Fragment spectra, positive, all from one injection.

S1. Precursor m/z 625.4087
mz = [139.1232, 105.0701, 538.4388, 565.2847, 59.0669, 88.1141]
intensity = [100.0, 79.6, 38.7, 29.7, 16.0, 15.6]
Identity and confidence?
Low-mass fragments fit 139.1232 C8H15N2+, 105.0701 C8H9+. No confident formula. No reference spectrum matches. Retention 299 s.

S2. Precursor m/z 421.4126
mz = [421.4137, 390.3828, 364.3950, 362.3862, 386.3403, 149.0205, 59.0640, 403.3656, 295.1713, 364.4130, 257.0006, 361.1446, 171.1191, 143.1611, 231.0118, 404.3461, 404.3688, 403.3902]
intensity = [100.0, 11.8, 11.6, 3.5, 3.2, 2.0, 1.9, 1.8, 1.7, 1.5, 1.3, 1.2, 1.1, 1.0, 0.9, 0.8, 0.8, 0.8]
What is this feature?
Ion formula probably C27H53N2O+. A better scan would help confirm this. Retention 316 s.

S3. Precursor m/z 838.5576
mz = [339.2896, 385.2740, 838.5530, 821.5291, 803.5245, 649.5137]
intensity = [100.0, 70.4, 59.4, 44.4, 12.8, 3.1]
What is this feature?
Losses from the precursor: H2O + NH3 to 803.5245. No confident formula. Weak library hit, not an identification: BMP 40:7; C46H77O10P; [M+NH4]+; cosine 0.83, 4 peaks. Retention 307 s.

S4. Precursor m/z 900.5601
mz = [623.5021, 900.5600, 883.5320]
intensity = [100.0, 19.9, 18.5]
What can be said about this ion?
Ion C47H83NO13P+, likely [M+NH4]+ of C47H79O13P; structure open. Likely class: Glycerophospholipids. Retention 310 s.
Peaks:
- 883.5320 C47H80O13P+ loss of NH3
- 900.5600 C47H83NO13P+ precursor

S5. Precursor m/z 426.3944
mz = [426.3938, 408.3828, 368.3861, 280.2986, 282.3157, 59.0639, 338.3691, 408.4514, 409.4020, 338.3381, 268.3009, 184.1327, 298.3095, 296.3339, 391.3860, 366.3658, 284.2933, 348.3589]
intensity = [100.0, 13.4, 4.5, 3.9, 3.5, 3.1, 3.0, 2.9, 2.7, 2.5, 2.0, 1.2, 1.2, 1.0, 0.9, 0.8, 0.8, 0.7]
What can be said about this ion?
Ion C26H52NO3+, likely [M+H]+ of C26H51NO3; structure open. A better scan would help confirm this. Retention 311 s.
Peaks:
- 184.1327 C10H18NO2+
- 268.3009 C18H38N+
- 280.2986 C19H38N+
- 282.3157 C19H40N+
- 284.2933 C18H38NO+
- 298.3095 C19H40NO+
- 408.3828 C26H50NO2+ loss of H2O
- 426.3938 C26H52NO3+ precursor

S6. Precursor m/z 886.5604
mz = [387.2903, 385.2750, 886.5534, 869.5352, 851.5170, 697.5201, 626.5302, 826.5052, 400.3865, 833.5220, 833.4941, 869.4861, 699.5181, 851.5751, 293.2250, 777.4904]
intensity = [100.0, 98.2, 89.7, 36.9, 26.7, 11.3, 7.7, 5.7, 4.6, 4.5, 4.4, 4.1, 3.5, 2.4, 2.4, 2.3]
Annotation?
Losses from the precursor: NH3 to 869.5352. No confident formula. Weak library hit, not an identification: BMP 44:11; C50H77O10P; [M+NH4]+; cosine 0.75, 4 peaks. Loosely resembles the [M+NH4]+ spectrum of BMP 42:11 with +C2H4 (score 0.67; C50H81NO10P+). Retention 300 s.

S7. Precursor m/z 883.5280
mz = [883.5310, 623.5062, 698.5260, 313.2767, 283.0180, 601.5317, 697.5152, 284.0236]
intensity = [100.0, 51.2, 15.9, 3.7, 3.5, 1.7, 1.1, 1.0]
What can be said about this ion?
Ion C47H80O13P+, likely [M+H]+ of C47H79O13P; structure open. Retention 312 s.
Peaks:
- 698.5260 C40H75O7P+•
- 883.5310 C47H80O13P+ precursor

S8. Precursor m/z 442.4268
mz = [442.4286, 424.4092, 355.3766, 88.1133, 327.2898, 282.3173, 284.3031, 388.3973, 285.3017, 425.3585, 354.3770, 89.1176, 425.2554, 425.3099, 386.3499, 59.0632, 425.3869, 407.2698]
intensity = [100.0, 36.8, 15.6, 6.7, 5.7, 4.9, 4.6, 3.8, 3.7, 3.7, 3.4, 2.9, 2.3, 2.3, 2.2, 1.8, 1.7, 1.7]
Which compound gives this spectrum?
Ion formula C27H56NO3+; adduct and structure open. A better scan would help confirm this. Retention 294 s.

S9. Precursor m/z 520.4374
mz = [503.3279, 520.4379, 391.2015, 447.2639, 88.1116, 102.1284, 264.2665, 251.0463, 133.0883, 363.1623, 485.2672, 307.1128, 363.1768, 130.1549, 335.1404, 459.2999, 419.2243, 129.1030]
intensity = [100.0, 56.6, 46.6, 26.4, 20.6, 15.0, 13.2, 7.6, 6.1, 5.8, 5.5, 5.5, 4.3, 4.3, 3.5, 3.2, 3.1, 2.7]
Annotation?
Low-mass fragments fit 102.1284 C6H16N+, 88.1116 C5H14N+. No confident formula. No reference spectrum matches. Retention 301 s.

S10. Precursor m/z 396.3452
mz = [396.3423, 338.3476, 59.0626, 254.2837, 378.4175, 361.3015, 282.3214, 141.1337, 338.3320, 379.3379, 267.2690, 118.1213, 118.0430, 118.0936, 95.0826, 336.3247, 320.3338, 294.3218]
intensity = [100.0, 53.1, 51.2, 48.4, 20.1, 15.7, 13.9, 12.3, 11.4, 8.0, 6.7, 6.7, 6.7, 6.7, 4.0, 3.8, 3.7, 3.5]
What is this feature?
Ion formula probably C24H46NO3+. A better scan would help confirm this. Retention 306 s.

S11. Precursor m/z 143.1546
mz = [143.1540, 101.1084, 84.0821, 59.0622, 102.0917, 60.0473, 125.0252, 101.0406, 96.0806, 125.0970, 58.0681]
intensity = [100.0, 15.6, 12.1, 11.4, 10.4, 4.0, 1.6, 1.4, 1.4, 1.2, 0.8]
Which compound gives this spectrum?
Ion formula probably C8H19N2+. This spectrum alone may not be enough to confirm it. Retention 295 s.

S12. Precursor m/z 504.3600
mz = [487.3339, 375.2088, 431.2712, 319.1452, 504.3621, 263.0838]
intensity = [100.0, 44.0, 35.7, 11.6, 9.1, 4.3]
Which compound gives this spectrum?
Ion formula probably C30H51NO3P+. This ion alone may not settle the call. Retention 300 s.
Peaks:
- 263.0838 C14H16O3P+
- 319.1452 C18H24O3P+
- 375.2088 C22H32O3P+
- 431.2712 C26H40O3P+ loss of C4H11N
- 487.3339 C30H48O3P+ loss of NH3
- 504.3621 C30H51NO3P+ precursor

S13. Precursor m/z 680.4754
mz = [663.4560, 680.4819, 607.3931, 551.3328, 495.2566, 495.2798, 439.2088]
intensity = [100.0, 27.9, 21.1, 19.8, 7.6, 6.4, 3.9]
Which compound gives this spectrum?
[M+NH4]+ of C42H63O4P; probably Tris(2,4-di-tert-butylphenyl)phosphate, CC(C)(C)c1ccc(OP(=O)(Oc2ccc(C(C)(C)C)cc2C(C)(C)C)Oc2ccc(C(C)(C)C)cc2C(C)(C)C)c(C(C)(C)C)c1 or a near isomer. Likely class: Organic phosphoric acids and derivatives. Retention 307 s.
Peaks:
- 607.3931 C38H56O4P+ loss of C4H11N
- 663.4560 C42H64O4P+ loss of NH3
- 680.4819 C42H67NO4P+ precursor
Possible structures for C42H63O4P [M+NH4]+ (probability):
- Tris(2,4-di-tert-butylphenyl)phosphate, CC(C)(C)c1ccc(OP(=O)(Oc2ccc(C(C)(C)C)cc2C(C)(C)C)Oc2ccc(C(C)(C)C)cc2C(C)(C)C)c(C(C)(C)C)c1 (0.36)
- tris(3,5-ditert-butylphenyl) phosphate, CC(C)(C)c1cc(OP(=O)(Oc2cc(C(C)(C)C)cc(C(C)(C)C)c2)Oc2cc(C(C)(C)C)cc(C(C)(C)C)c2)cc(C(C)(C)C)c1 (0.04)
- other (0.60)

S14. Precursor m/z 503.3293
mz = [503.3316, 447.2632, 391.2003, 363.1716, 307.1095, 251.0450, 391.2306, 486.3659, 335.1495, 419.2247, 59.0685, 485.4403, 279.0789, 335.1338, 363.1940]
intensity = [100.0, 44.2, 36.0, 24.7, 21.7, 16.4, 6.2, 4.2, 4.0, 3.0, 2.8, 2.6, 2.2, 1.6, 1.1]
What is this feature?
Ion formula probably C30H48O4P+. This ion alone may not settle the call. Retention 306 s.

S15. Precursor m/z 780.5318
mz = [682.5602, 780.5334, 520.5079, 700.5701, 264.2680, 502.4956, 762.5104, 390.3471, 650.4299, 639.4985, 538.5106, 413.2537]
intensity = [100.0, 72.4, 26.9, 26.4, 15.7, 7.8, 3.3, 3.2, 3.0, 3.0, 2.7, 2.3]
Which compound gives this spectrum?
Tentatively CCCCCCCCCCCCCC=CC(O)C(COC1OC(CO)C(O)C(O)C1OS(=O)(=O)O)NC(=O)CCCCCCCCCCCCCCC or a related isomer (C40H77NO11S, [M+H]+). Likely class: Sphingolipids. Retention 302 s.
Peaks:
- 264.2680 C18H34N+
- 502.4956 C34H64NO+
- 520.5079 C34H66NO2+
- 682.5602 C40H76NO7+ loss of H2O4S
- 700.5701 C40H78NO8+ loss of SO3
- 780.5334 C40H78NO11S+ precursor

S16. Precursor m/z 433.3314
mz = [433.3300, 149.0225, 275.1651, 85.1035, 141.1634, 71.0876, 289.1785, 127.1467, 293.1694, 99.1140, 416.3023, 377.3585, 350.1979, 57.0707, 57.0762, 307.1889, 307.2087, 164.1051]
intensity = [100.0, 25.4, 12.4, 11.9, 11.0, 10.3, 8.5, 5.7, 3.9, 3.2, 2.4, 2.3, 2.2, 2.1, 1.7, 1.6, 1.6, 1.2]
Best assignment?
Ion C27H45O4+, likely [M+H]+ of C27H44O4; structure open. Likely class: Benzene and substituted derivatives. A better scan would help confirm this. Retention 306 s.
Peaks:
- 57.0707 C4H9+
- 141.1634 C10H21+
- 149.0225 C8H5O3+
- 275.1651 C17H23O3+
- 289.1785 C18H25O3+
- 307.1889 C18H27O4+
- 433.3300 C27H45O4+ precursor
Possible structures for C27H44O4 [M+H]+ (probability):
- 2-O-decyl 1-O-nonyl benzene-1,2-dicarboxylate, CCCCCCCCCCOC(=O)c1ccccc1C(=O)OCCCCCCCCC (0.13)
- other (0.87)

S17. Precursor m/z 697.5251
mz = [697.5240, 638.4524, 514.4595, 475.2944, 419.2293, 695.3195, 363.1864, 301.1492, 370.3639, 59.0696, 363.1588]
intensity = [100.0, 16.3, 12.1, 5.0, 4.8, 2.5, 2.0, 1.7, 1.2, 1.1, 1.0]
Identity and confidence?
Probably SM 32:1;O2, C37H75N2O6P, as [M+Na]+. A better scan would help confirm this. Retention 312 s.
Peaks:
- 638.4524 C34H66NNaO6P+ loss of C3H9N
- 697.5240 C37H75N2NaO6P+ precursor

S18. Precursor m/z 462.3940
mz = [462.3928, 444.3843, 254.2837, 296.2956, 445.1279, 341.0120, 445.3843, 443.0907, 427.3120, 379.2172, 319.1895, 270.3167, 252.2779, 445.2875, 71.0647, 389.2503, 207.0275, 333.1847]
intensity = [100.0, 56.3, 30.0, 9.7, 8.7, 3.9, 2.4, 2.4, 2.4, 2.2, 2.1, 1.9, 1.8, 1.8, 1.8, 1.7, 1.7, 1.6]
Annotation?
Ion C29H52NO3+, likely [M+H]+ of C29H51NO3; structure open. Retention 294 s.
Peaks:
- 254.2837 C17H36N+
- 296.2956 C19H38NO+
- 444.3843 C29H50NO2+ loss of H2O
- 462.3928 C29H52NO3+ precursor

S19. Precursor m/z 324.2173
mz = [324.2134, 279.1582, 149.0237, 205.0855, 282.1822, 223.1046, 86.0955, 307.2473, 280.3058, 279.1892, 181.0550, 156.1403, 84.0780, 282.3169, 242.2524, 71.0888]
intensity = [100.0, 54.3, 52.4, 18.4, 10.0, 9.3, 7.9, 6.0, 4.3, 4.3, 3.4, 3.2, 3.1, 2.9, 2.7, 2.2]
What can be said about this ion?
Ion formula C18H30NO4+; adduct and structure open. A better scan would help confirm this. Retention 292 s.
Peaks:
- 86.0955 C5H12N+
- 149.0237 C8H5O3+
- 279.1582 C16H23O4+ loss of C2H7N
- 282.1822 C16H26O4+•

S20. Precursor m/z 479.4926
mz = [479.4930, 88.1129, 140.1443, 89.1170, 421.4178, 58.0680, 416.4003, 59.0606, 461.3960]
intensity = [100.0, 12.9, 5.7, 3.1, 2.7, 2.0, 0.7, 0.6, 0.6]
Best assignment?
Ion formula probably C31H63N2O+. Retention 317 s.
Peaks:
- 59.0606 C2H7N2+
- 88.1129 C5H14N+
- 140.1443 C9H18N+
- 421.4178 C27H53N2O+ loss of C4H10
- 479.4930 C31H63N2O+ precursor

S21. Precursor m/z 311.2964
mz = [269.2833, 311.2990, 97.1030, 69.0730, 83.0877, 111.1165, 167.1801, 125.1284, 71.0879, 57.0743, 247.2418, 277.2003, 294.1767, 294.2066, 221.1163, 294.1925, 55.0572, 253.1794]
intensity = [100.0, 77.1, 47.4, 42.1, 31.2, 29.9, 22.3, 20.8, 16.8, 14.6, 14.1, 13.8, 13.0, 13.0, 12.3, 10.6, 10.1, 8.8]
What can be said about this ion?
Low-mass fragments fit 167.1801 C12H23+, 111.1165 C8H15+. No confident formula. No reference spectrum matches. Retention 318 s.

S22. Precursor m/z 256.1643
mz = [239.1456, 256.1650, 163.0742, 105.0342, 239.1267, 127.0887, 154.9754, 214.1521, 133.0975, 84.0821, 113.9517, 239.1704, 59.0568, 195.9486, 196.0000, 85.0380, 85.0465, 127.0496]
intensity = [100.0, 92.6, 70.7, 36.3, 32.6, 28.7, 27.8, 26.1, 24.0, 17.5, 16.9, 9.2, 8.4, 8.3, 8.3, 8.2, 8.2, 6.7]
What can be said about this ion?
Ion formula probably C12H22N3O3+. A better scan would help confirm this. Retention 298 s.

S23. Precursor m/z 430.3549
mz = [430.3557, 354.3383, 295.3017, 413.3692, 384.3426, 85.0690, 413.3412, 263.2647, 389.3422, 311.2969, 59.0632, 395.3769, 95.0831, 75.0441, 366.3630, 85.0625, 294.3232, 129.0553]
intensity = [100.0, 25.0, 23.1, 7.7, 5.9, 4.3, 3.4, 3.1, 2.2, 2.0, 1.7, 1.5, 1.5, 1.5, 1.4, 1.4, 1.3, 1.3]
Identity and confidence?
Low-mass fragments fit 129.0553 C6H9O3+, 75.0441 C3H7O2+. No confident formula. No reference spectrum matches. Retention 293 s.

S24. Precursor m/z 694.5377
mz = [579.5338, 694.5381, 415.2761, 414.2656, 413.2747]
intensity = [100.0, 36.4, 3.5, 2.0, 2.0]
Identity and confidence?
Ion formula probably C37H77NO8P+. A better scan would help confirm this. Retention 294 s.

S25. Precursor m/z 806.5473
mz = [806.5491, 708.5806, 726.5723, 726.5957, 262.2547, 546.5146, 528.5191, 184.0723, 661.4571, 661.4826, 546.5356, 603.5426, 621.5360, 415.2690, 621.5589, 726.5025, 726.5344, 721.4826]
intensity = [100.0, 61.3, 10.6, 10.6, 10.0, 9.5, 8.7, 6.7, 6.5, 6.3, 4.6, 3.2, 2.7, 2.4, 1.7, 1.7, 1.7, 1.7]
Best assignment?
A weak lead: SHexCer 36:2;O2, C42H79NO11S, [M+H]+. Retention 312 s.
Peaks:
- 184.0723 C9H12O4+•
- 262.2547 C18H32N+
- 528.5191 C33H70NOS+
- 546.5146 C40H66+•
- 661.4826 C40H69O5S+
- 708.5806 C42H78NO7+ loss of H2O4S
- 806.5491 C42H80NO11S+ precursor

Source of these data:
Source: Mus musculus
Study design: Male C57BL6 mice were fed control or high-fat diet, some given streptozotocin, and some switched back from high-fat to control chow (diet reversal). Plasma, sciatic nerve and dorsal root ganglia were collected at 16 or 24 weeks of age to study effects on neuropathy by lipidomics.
Run details: treatment: high-fat diet plus streptozotocin; time: 24 weeks of age; material: dorsal root ganglia; strain: C57BL/6
Study: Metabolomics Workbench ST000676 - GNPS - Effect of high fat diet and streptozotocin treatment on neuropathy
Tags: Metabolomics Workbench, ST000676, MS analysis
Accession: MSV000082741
